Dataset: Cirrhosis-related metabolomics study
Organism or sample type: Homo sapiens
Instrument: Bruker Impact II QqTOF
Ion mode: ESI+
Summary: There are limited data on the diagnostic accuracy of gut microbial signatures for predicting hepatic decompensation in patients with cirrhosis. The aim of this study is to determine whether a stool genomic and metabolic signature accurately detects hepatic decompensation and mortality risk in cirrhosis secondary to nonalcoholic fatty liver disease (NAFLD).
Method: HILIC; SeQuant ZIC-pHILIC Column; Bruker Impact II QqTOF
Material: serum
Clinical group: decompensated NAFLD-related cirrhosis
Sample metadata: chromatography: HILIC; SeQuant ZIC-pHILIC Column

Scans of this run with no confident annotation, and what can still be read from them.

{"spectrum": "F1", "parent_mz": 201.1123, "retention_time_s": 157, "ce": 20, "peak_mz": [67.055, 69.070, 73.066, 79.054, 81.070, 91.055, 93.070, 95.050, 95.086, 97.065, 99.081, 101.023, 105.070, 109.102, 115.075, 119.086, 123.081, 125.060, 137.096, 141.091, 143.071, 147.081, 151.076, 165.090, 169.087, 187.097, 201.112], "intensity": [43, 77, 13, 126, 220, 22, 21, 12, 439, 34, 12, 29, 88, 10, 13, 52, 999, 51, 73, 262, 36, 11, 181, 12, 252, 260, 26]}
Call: Composition C10H17O4+; not identified further. This scan alone may not settle the call. Estimated probability 0.98.
Annotated peaks: m/z 67.055 C5H7+; m/z 69.070 C5H9+; m/z 79.054 C6H7+; m/z 81.070 C6H9+; m/z 95.086 C7H11+; m/z 105.070 C8H9+; m/z 119.086 C9H11+; m/z 123.081 C8H11O+; m/z 125.060 C7H9O2+; m/z 137.096 C9H13O+; m/z 141.091 C8H13O2+; m/z 151.076 C9H11O2+; m/z 169.087 C9H13O3+; m/z 187.097 C9H15O4+; m/z 201.112 C10H17O4+ precursor

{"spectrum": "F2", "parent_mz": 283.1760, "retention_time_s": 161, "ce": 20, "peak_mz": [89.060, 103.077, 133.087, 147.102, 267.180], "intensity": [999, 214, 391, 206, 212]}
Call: Likely Hexaethylene glycol, OCCOCCOCCOCCOCCOCCO (C12H26O7, [M+H]+). Likely class: Organooxygen compounds. Estimated probability 0.74.
Ranked candidates for C12H26O7 [M+H]+: Hexaethylene glycol, OCCOCCOCCOCCOCCOCCO (74%); COCCOCCOCCOCCOCCOCO (12%); something else (14%)
Annotated peaks: m/z 89.060 C4H9O2+ (piece *CCOCCO); m/z 133.087 C6H13O3+ (piece *CCOCCOCCO); m/z 147.102 C7H15O3+

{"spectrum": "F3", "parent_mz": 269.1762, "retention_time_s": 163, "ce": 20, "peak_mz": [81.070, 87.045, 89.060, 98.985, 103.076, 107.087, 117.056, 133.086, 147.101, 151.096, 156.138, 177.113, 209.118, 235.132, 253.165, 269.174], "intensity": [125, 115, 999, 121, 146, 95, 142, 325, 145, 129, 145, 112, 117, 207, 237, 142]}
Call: Likely formula C15H26O5 ([M+H-H2O]+, ion C15H25O4+). Another ion of the same compound would help confirm this. Estimated probability 0.71.
Annotated peaks: m/z 81.070 C6H9+; m/z 87.045 C4H7O2+; m/z 103.076 C5H11O2+; m/z 107.087 C8H11+; m/z 117.056 C5H9O3+; m/z 147.101 C7H15O3+; m/z 151.096 C6H15O4+; m/z 209.118 C12H17O3+; m/z 235.132 C14H19O3+; m/z 269.174 C15H25O4+ precursor

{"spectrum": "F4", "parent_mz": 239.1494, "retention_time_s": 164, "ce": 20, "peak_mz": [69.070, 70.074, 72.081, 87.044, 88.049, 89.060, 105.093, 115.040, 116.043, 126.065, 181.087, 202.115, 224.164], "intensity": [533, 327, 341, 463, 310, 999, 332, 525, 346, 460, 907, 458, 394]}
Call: Best ion formula, uncertain: C10H23O6+. This scan alone may not settle the call. Much of the strong signal is not assigned to this ion.

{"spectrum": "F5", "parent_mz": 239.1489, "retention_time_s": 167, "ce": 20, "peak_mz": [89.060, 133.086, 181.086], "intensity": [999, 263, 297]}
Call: Likely pentaethylene glycol, OCCOCCOCCOCCOCCO (C10H22O6, [M+H]+). Likely class: Organooxygen compounds. Estimated probability 0.86.
Ranked candidates for C10H22O6 [M+H]+: pentaethylene glycol, OCCOCCOCCOCCOCCO (86%); something else (14%)
Annotated peaks: m/z 89.060 C4H9O2+ (piece *CCOCCO); m/z 133.086 C6H13O3+ (piece *CCOCCOCCO)

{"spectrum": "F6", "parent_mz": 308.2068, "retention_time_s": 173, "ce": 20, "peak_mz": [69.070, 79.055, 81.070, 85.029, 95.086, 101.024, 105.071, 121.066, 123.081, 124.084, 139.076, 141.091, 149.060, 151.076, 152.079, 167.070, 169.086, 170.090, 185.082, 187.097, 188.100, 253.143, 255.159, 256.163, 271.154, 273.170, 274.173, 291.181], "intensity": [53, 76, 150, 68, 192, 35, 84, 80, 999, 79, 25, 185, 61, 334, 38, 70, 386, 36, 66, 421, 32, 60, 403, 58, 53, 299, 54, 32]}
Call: Likely formula C14H26O6 ([M+NH4]+, ion C14H30NO6+). Estimated probability 0.89.
Annotated peaks: m/z 69.070 C5H9+; m/z 79.055 C6H7+; m/z 81.070 C6H9+; m/z 85.029 C4H5O2+; m/z 95.086 C7H11+; m/z 105.071 C8H9+; m/z 121.066 C8H9O+; m/z 123.081 C8H11O+; m/z 141.091 C8H13O2+; m/z 149.060 C9H9O2+; m/z 151.076 C9H11O2+; m/z 167.070 C9H11O3+; m/z 169.086 C9H13O3+; m/z 255.159 C14H23O4+; m/z 273.170 C14H25O5+

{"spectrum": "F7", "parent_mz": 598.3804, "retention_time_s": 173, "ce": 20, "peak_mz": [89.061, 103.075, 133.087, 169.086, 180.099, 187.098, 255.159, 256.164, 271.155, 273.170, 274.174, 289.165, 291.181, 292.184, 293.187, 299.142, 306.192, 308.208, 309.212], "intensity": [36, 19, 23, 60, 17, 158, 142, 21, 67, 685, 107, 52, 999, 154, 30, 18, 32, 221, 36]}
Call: Candidate ion formulas, none certain: C28H56NO12+, score 0.56. The first would be C28H52O12 as [M+NH4]+. If C28H56NO12+: fragment formulas: 308.208 C14H30NO6+, 291.181 C14H27O6+, 289.165 C14H25O6+, 273.170 C14H25O5+, 271.155 C14H23O5+, 255.159 C14H23O4+, 187.098 C9H15O4+, 169.086 C9H13O3+.

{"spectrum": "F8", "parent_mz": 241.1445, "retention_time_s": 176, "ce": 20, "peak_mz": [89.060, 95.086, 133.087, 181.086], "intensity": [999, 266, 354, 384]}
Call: Best ion formula, uncertain: C13H21O4+. This scan alone may not settle the call. Estimated probability 0.80.
Annotated peaks: m/z 89.060 C4H9O2+; m/z 95.086 C7H11+; m/z 133.087 C6H13O3+; m/z 181.086 C10H13O3+

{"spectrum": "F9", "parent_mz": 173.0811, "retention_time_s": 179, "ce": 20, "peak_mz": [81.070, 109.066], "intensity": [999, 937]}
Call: Likely formula C8H12O4 ([M+H]+, ion C8H13O4+). This scan alone may not settle the call. Estimated probability 0.78.
Ranked candidates for C8H12O4 [M+H]+: 3-Isopropenylpentanedioic acid, C=C(C)C(CC(=O)O)CC(=O)O (19%); CC1(O)CC(C=O)=CC(CO)O1 (3%); something else (78%)
Annotated peaks: m/z 81.070 C6H9+; m/z 109.066 C7H9O+

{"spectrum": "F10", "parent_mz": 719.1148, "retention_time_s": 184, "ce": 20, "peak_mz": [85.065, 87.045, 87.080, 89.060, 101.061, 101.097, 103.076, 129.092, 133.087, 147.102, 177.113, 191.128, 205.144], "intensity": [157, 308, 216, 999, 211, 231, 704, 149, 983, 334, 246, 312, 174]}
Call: By mass alone: 103.076 C5H11O2+, 101.097 C6H13O+, 101.061 C5H9O2+, 89.060 C4H9O2+, 87.045 C4H7O2+. Commonly read as 89.060 (polyethylene glycol unit), though other structures fit. Candidate ion formulas, none certain: C24H31O25+, score 0.39; C31H27O20+, score 0.09. The spectrum may be mixed.

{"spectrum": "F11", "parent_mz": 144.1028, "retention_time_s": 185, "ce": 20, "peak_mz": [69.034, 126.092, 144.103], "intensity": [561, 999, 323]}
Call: Composition C7H14NO2+; not identified further. Estimated probability 0.99.
Annotated peaks: m/z 69.034 C4H5O+; m/z 126.092 C7H12NO+; m/z 144.103 C7H14NO2+ precursor

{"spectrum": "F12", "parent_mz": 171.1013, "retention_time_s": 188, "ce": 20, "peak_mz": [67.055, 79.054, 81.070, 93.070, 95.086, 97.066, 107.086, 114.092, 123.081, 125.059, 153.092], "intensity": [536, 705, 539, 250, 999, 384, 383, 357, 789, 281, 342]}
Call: Likely formula C9H14O3 ([M+H]+, ion C9H15O3+). Estimated probability 0.84.
Annotated peaks: m/z 67.055 C5H7+; m/z 79.054 C6H7+; m/z 81.070 C6H9+; m/z 93.070 C7H9+; m/z 95.086 C7H11+; m/z 97.066 C6H9O+; m/z 107.086 C8H11+; m/z 123.081 C8H11O+; m/z 125.059 C7H9O2+; m/z 153.092 C9H13O2+

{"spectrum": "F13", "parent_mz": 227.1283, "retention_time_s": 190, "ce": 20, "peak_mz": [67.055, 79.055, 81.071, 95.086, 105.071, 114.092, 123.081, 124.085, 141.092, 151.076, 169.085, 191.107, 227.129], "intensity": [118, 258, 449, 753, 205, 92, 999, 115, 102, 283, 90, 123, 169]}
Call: Likely formula C12H18O4 ([M+H]+, ion C12H19O4+). Estimated probability 0.85.
Annotated peaks: m/z 67.055 C5H7+; m/z 79.055 C6H7+; m/z 81.071 C6H9+; m/z 95.086 C7H11+; m/z 105.071 C8H9+; m/z 123.081 C8H11O+; m/z 141.092 C8H13O2+; m/z 151.076 C9H11O2+; m/z 191.107 C12H15O2+; m/z 227.129 C12H19O4+ precursor

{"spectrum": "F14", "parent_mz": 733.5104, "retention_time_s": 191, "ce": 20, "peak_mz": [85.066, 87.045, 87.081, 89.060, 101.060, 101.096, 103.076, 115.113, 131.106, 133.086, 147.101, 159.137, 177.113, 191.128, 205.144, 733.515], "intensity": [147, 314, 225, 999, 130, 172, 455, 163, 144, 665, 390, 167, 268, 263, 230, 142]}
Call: By mass alone: 115.113 C7H15O+, 89.060 C4H9O2+, 87.045 C4H7O2+. Commonly read as 89.060 (polyethylene glycol unit), though other structures fit. Candidate ion formulas, none certain: C39H73O12+, score 0.37. The spectrum may be mixed.

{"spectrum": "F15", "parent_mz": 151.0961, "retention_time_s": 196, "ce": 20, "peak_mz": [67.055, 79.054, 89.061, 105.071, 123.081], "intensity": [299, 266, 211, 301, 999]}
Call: Composition C6H15O4+; not identified further. Much of the strong signal is not assigned to this ion.

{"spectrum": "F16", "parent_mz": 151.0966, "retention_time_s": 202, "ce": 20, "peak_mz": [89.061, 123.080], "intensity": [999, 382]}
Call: Likely Triethylene glycol, OCCOCCOCCO (C6H14O4, [M+H]+). Likely class: Organooxygen compounds. Estimated probability 0.80.
Ranked candidates for C6H14O4 [M+H]+: Triethylene glycol, OCCOCCOCCO (80%); something else (20%)
Annotated peaks: m/z 89.061 C4H9O2+ (piece *CCOCCO)

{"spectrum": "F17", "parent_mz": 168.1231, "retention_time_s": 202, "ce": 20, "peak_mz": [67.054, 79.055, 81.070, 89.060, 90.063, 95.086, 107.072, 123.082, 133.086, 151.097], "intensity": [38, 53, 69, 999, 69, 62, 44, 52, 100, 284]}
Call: Likely Triethylene glycol, OCCOCCOCCO (C6H14O4, [M+NH4]+). Likely class: Organooxygen compounds. Estimated probability 0.80.
Ranked candidates for C6H14O4 [M+NH4]+: Triethylene glycol, OCCOCCOCCO (80%); something else (20%)
Annotated peaks: m/z 79.055 C6H7+; m/z 89.060 C4H9O2+ (piece *CCOCCO); m/z 133.086 C6H13O3+; m/z 151.097 C6H15O4+

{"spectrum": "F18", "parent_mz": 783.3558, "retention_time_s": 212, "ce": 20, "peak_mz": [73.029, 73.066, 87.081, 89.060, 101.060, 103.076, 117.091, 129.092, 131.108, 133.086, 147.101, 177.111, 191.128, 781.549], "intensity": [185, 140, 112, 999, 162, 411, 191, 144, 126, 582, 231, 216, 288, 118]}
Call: By mass alone: 89.060 C4H9O2+, 73.029 C3H5O2+. Commonly read as 89.060 (polyethylene glycol unit), though other structures fit. The spectrum may be mixed.

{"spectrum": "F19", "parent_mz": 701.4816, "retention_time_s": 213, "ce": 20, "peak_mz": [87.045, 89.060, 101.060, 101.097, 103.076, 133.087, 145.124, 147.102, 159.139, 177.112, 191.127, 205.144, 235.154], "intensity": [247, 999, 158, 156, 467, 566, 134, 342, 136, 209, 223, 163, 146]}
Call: By mass alone: 159.139 C9H19O2+, 145.124 C8H17O2+, 89.060 C4H9O2+, 87.045 C4H7O2+. Commonly read as 89.060 (polyethylene glycol unit), though other structures fit. Candidate ion formulas, none certain: C38H69O11+, score 0.32. The spectrum may be mixed.
